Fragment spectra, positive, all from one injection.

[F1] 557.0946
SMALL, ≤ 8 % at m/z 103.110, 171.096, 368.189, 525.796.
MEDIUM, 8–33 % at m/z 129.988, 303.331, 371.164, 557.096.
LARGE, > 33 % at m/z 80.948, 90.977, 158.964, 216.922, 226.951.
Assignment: Reads as inorganic or metal-containing ion. Elutes at 780 s.

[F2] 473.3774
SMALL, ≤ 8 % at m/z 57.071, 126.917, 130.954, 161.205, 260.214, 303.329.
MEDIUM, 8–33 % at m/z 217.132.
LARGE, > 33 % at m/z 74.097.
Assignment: Small ions: 74.097 C4H12N+, 57.071 C4H9+. Tentative formulas, best first: C26H53N2O3S+ (score 0.19, explains 56%). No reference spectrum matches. Elutes at 777 s.

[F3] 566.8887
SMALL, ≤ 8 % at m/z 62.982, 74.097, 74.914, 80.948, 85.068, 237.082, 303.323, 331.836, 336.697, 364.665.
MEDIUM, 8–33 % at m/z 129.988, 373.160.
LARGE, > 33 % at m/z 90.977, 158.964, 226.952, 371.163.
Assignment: Reads as inorganic or metal-containing ion. Elutes at 777 s.

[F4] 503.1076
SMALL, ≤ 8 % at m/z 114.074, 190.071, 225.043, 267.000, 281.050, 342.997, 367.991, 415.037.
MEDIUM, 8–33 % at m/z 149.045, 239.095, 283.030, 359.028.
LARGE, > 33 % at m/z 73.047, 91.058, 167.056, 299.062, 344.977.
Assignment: Reads as siloxane background ion. Elutes at 780 s.

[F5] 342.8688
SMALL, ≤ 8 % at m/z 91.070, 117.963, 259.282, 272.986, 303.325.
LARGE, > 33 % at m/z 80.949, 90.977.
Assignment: Reads as salt cluster ion (C3H3O6Cl2Na6+). Elutes at 775 s.

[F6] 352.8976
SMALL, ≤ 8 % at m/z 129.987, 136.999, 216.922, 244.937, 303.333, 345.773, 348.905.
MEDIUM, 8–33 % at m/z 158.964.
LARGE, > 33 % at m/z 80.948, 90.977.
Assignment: Reads as inorganic or metal-containing ion. Elutes at 779 s.

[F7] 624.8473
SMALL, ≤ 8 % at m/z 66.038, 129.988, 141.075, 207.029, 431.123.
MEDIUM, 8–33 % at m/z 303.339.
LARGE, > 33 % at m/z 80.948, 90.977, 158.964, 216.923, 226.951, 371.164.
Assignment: Reads as inorganic or metal-containing ion. Elutes at 781 s.

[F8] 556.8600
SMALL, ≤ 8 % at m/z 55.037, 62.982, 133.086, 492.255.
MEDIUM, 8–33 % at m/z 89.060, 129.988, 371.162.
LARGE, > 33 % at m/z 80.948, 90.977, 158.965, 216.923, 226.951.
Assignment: Reads as inorganic or metal-containing ion. Elutes at 772 s.

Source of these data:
Source given for the study: environmental samples
MS platform: Q Exactive HF
Preparation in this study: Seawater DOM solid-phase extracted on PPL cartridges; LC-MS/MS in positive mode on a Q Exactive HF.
This injection: extract: PPL solid-phase extraction; method: LC-MS/MS positive mode, Q Exactive HF; material: seawater dissolved organic matter; setting: incubation experiment E1
Dataset: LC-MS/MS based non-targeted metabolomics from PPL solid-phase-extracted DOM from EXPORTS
